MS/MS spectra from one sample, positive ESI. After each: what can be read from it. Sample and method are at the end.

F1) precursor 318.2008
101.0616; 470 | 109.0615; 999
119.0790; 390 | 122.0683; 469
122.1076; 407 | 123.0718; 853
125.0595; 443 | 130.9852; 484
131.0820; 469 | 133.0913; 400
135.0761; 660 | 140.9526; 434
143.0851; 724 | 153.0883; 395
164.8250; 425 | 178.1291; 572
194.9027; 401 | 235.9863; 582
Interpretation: Low-mass fragments fit 143.0851 C11H11+. No formula scored well. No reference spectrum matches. It comes off at 18.9 min.

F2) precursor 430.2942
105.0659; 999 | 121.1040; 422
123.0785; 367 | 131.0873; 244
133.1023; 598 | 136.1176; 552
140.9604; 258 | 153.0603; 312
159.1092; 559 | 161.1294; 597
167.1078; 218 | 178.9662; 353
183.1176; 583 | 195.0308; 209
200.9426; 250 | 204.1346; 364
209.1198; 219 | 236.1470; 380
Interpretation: Low-mass fragments fit 167.1078 C10H15O2+, 133.1023 C10H13+. No formula scored well. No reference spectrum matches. It comes off at 19.5 min.

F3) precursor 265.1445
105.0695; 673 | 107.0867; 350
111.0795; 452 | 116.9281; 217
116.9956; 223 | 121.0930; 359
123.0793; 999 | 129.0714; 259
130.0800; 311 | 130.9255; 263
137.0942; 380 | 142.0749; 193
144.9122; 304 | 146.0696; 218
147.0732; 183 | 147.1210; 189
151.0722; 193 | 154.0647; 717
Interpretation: Ion C15H21O4+, likely [M+H]+ of C15H20O4; structure open. Some main peaks are unassigned, so the spectrum may be mixed. It comes off at 19.5 min.

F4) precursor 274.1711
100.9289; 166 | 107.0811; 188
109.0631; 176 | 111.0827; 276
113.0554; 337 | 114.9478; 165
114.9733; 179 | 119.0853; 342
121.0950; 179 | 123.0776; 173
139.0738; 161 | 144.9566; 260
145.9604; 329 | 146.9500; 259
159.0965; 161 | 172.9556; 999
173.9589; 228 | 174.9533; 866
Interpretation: Low-mass fragments fit 107.0811 C3H11N2O2+. No formula scored well. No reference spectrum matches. It comes off at 19.5 min.

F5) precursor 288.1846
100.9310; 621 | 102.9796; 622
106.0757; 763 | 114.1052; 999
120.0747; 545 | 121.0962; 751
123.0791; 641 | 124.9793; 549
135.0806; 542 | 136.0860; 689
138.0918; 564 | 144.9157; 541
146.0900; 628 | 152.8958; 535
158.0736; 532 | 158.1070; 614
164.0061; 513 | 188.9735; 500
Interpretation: Low-mass fragments fit 121.0962 C4H13N2O2+. No formula scored well. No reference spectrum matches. It comes off at 18.4 min.

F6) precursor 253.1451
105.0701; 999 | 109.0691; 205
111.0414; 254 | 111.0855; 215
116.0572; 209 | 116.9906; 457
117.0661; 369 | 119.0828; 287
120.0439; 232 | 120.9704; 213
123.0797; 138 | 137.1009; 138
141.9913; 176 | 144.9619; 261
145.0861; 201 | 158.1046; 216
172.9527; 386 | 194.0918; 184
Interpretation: Low-mass fragments fit 105.0701 C8H9+. No formula scored well. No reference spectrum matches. It comes off at 19.2 min.

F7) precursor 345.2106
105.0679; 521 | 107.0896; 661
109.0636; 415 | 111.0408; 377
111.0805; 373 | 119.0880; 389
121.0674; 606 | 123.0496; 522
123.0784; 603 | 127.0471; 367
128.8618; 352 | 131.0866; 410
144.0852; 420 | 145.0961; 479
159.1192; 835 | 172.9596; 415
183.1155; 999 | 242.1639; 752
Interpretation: Low-mass fragments fit 145.0961 C6H13N2O2+, 131.0866 C10H11+. No formula scored well. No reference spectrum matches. It comes off at 18.7 min.

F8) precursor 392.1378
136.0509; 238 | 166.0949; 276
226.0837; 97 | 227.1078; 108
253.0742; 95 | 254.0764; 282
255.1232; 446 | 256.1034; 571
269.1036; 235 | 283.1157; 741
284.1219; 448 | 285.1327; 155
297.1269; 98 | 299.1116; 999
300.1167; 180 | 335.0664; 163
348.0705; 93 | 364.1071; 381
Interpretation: Ion formula probably C17H22N5O4S+. Estimated probability 0.67. It comes off at 19.2 min.
Fragment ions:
- 136.0509: C6H6N3O+
- 226.0837: C9H12N3O4+
- 253.0742: C10H13N4O2S+
- 255.1232: C14H15N4O+
- 256.1034: C9H14N5O4+
- 269.1036: C14H13N4O2+
- 283.1157: C16H17N3S+•
- 284.1219: C16H18N3S+
- 285.1327: C15H17N4O2+
- 297.1269: C14H21N2O3S+
- 299.1116: C15H15N4O3+
- 335.0664: C13H13N5O4S+•
- 364.1071: C15H18N5O4S+

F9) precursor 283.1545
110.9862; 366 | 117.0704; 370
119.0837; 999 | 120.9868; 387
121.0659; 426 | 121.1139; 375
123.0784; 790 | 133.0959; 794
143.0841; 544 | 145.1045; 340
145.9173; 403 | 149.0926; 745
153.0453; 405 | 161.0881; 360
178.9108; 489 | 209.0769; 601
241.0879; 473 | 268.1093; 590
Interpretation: Ion formula probably C15H23O5+. Some main peaks are unassigned, so the spectrum may be mixed. It comes off at 18.7 min.

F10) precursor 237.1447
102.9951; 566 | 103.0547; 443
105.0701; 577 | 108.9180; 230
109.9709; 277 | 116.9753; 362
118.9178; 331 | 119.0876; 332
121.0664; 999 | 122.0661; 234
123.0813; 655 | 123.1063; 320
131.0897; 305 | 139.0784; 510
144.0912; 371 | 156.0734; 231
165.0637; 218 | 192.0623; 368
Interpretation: No formula scored well. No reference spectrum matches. It comes off at 18.6 min.

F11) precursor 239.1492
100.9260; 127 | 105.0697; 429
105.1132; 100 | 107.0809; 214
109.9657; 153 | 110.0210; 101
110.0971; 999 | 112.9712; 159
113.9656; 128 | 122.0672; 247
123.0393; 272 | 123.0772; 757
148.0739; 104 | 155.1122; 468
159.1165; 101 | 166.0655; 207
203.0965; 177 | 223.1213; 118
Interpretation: Low-mass fragments fit 110.0971 C7H12N+, 107.0809 C3H11N2O2+, 105.1132 C3H13N4+. No formula scored well. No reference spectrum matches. It comes off at 18.8 min.

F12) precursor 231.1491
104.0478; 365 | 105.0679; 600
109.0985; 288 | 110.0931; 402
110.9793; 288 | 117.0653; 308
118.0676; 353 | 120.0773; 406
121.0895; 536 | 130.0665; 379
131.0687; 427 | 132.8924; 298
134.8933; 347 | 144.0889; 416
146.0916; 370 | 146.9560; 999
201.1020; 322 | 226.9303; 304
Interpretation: Ion formula probably C14H19N2O+. Some main peaks are unassigned, so the spectrum may be mixed. It comes off at 19.7 min.

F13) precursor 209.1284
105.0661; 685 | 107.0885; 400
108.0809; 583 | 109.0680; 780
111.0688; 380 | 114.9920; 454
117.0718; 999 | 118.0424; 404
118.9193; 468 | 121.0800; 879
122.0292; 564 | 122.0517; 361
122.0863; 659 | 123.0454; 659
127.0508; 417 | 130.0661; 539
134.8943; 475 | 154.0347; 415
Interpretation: Ion formula probably C11H17N2O2+. Some main peaks are unassigned, so the spectrum may be mixed. It comes off at 18.5 min.

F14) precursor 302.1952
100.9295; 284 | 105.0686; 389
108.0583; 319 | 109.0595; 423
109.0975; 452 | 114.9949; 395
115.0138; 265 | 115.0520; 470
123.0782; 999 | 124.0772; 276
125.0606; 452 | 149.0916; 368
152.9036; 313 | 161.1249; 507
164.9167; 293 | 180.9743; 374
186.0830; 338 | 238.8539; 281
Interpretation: Low-mass fragments fit 125.0606 C7H9O2+. No formula scored well. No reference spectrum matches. It comes off at 19.6 min.

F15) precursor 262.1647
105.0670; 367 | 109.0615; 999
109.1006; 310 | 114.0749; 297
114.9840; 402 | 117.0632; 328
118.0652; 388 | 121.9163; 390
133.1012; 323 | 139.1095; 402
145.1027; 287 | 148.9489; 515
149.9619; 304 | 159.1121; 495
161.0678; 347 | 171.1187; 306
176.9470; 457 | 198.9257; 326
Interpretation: No formula scored well. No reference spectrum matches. It comes off at 18.3 min.

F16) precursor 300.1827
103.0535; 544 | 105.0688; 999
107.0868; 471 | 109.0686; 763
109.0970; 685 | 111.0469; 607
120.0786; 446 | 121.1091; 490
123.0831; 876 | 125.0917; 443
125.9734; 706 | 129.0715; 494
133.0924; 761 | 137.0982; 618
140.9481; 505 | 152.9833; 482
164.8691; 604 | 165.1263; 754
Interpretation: Low-mass fragments fit 107.0868 C8H11+. No formula scored well. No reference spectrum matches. It comes off at 18.3 min.

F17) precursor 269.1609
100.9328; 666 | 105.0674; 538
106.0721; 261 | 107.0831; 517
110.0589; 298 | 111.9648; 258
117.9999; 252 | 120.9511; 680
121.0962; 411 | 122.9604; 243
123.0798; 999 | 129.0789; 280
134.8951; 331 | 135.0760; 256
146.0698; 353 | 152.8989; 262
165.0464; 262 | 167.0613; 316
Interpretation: Low-mass fragments fit 121.0962 C4H13N2O2+. No formula scored well. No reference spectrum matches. It comes off at 19.2 min.

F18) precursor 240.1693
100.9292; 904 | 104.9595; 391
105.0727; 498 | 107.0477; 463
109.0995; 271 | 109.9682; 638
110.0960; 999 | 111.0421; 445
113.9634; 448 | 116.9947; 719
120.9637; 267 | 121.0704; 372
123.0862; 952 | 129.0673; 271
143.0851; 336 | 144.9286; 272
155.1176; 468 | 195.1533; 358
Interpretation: Low-mass fragments fit 110.0960 C7H12N+. No formula scored well. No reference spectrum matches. It comes off at 19.5 min.

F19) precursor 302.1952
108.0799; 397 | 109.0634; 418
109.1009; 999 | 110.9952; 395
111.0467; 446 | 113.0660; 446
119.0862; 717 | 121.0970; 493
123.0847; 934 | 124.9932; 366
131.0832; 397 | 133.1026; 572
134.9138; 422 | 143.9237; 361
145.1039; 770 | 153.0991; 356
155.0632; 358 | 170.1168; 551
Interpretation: Ion formula probably C15H28NO5+. Some main peaks are unassigned, so the spectrum may be mixed. It comes off at 18.7 min.

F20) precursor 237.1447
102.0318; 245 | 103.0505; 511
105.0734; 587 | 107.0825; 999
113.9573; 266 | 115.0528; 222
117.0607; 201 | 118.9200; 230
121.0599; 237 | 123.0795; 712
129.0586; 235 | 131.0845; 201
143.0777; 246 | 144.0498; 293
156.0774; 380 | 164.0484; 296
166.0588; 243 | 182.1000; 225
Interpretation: No formula scored well. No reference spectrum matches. It comes off at 19.1 min.

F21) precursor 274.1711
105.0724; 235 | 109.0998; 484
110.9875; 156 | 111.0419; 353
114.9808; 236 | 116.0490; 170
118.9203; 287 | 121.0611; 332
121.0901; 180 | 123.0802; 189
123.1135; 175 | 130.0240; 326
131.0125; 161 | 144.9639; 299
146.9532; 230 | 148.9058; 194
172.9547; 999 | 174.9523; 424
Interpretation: No formula scored well. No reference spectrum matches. It comes off at 18.1 min.

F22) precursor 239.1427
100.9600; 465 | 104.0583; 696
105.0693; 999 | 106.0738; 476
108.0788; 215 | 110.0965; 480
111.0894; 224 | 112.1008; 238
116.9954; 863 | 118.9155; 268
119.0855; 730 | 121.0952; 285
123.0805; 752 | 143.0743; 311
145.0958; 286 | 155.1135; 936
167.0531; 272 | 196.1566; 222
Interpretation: Low-mass fragments fit 119.0855 C9H11+. No formula scored well. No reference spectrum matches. It comes off at 19.6 min.

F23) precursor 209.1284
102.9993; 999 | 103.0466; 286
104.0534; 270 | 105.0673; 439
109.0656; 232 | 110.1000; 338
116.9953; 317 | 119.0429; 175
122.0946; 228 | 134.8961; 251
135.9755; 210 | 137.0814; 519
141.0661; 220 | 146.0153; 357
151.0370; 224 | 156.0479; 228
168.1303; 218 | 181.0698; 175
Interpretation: Neutral losses: C5H8 to 141.0661. Low-mass fragments fit 109.0656 C7H9O+. No formula scored well. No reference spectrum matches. It comes off at 19.6 min.

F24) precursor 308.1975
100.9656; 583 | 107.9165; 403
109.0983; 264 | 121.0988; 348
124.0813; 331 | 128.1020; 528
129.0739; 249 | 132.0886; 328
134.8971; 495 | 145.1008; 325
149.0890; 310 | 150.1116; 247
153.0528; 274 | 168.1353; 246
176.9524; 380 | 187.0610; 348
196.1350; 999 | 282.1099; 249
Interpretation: Low-mass fragments fit 150.1116 C6H16NO3+, 145.1008 C11H13+. No formula scored well. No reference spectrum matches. It comes off at 18.0 min.

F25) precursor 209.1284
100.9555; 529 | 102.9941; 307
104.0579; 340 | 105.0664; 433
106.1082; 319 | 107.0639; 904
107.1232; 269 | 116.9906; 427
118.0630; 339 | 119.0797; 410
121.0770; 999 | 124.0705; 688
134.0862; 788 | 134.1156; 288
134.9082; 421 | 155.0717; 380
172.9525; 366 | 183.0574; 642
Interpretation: Ion formula probably C11H17N2O2+. Some main peaks are unassigned, so the spectrum may be mixed. It comes off at 19.0 min.

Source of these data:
Listed for the study as a whole: rat, mouse
Instrument: 6530 QTOF/MS
Preparation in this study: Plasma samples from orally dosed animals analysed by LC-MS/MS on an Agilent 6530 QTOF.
Time: 4 h
Material: plasma
Project: sildenafil oral dosing in vivo data at rat, mouse
